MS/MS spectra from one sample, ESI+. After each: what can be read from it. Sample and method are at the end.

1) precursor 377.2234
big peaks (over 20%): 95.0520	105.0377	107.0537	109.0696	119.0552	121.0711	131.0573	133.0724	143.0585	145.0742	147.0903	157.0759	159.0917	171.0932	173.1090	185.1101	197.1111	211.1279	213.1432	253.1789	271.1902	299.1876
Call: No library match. No confident formula. By mass alone: 159.0917 C10H11N2+, 157.0759 C10H9N2+. RT 5.4 min.

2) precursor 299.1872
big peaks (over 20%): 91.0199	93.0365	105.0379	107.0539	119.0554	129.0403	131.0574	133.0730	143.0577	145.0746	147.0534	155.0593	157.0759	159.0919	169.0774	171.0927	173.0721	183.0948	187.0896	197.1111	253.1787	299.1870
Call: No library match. No confident formula. By mass alone: 159.0919 C10H11N2+, 157.0759 C10H9N2+. RT 5.4 min.

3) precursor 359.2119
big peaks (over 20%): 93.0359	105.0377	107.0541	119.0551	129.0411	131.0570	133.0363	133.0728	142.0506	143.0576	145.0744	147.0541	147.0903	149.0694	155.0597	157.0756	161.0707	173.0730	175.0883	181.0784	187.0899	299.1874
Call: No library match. No confident formula. By mass alone: 157.0756 C10H9N2+. RT 5.4 min.

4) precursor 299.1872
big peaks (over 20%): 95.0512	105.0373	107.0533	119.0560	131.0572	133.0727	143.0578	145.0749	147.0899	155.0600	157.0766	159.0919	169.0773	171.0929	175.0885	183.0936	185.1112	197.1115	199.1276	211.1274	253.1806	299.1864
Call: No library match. No confident formula. Precursor loses CH2O2 to 253.1806. By mass alone: 159.0919 C10H11N2+, 157.0766 C10H9N2+. RT 5.4 min.

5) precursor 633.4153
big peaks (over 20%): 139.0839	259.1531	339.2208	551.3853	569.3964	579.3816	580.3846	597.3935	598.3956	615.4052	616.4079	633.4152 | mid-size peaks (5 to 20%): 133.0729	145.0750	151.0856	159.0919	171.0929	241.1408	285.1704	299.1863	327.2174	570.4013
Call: Composition C40H57O6+; not identified further. Another ion of the same compound would help confirm this. RT 5.4 min.

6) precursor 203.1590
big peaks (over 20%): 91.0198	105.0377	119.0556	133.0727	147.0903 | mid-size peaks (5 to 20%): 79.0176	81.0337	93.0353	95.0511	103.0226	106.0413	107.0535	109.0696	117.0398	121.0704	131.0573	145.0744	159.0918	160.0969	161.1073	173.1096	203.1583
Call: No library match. No confident formula. RT 5.5 min.

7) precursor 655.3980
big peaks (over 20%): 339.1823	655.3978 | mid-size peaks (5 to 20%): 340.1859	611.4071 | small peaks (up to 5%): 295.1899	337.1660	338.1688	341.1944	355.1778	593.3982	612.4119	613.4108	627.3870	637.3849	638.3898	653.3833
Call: Ion C40H56NaO6+, likely [M+Na]+ of C40H56O6; structure open. RT 5.5 min.

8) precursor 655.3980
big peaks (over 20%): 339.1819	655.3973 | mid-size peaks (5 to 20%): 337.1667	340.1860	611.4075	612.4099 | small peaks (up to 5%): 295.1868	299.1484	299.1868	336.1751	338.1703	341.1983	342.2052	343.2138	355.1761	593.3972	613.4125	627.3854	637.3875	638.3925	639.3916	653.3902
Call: Ion C40H56NaO6+, likely [M+Na]+ of C40H56O6; structure open. RT 5.5 min.

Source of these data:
Sample origin: Sarcophyton glaucum
Acquired on: maXis
Study design: Soft coral Sarcophyton colonies were collected at many reef sites and extracted for untargeted LC-MS/MS metabolomics. The design allows comparison of chemistry between two species and between genetic clades of S. glaucum.
Method: C18 reverse phase, ESI positive, maXis
Extract: dichloromethane-methanol (1:1)
Latitude and longitude as deposited: 6.98 N, 134.22 E
Genotype: clade F
Material: soft coral tissue, dried
Data set: Sarcophyton coral samples from Palau
